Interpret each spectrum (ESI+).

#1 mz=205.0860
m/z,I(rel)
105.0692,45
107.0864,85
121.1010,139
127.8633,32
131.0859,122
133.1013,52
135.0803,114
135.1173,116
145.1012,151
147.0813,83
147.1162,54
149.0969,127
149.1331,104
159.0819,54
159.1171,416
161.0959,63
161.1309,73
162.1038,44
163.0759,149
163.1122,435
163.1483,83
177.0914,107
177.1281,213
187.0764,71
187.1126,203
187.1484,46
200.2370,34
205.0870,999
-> Best ion formula, uncertain: C12H13O3+. A better scan would help confirm this. Eluted at 11.6 min.

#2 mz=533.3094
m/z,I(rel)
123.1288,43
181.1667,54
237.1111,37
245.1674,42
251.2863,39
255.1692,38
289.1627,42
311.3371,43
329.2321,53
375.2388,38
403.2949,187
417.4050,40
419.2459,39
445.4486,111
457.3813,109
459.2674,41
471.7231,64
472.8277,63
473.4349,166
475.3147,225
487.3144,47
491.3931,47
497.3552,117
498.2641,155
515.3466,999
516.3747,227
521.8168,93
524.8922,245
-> Best ion formula, uncertain: C28H46NaO8+. A better scan would help confirm this. Some main peaks are unassigned, so the spectrum may be mixed. Eluted at 11.2 min.

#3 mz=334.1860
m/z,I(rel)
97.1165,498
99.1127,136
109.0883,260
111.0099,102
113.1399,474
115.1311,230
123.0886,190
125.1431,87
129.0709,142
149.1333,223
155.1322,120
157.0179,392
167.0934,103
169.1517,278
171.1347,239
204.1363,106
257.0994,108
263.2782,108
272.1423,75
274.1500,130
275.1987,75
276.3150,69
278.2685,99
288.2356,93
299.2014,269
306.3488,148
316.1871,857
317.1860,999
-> Composition C15H28NO7+; not identified further. A better scan would help confirm this. Some main peaks are unassigned, so the spectrum may be mixed. Eluted at 11.6 min.

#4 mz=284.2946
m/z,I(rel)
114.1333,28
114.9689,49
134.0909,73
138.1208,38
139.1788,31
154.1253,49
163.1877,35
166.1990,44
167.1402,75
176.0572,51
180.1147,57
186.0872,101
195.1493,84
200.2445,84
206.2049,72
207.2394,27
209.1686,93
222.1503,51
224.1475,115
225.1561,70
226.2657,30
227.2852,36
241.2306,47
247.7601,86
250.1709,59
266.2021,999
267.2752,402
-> Best ion formula, uncertain: C18H38NO+. Some main peaks are unassigned, so the spectrum may be mixed. Eluted at 11.6 min.

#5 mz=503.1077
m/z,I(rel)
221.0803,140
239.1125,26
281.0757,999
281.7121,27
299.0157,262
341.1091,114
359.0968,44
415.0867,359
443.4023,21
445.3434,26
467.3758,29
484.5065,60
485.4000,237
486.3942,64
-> Likely siloxane background ion. A better scan would help confirm this. Confidence 0.93. Eluted at 11.5 min.

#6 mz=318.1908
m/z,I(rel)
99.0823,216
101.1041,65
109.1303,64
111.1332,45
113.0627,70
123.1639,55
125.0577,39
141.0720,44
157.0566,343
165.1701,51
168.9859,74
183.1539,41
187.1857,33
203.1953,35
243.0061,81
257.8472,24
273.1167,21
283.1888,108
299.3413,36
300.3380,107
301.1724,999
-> Composition C15H28NO6+; not identified further. A better scan would help confirm this. Some main peaks are unassigned, so the spectrum may be mixed. Eluted at 11.2 min.

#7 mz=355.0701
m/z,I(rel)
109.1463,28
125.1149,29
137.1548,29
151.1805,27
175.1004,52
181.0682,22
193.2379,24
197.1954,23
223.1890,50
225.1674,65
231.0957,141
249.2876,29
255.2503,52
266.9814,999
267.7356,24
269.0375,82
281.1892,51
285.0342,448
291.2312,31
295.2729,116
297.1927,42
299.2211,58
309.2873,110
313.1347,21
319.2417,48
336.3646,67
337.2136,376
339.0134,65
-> Likely siloxane background ion. A better scan would help confirm this. Confidence 0.93. Eluted at 11.4 min.

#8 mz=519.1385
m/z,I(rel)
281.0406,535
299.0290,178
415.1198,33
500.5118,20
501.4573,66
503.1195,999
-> Likely siloxane background ion. A better scan would help confirm this. Confidence 0.93. Eluted at 11.4 min.

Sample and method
Species: Homo sapiens
Mass spectrometer: LTQ Orbitrap Velos
This injection: method: lipidomics LC-MS/MS positive mode, LTQ Orbitrap Velos; treatment: Ebola virus infection; extract: chloroform/methanol lipid phase (MPLEx); time: 0 h; material: hepatocarcinoma cell line cells
Project: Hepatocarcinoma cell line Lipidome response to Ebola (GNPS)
Tags: omics, lipidomics, Ebola
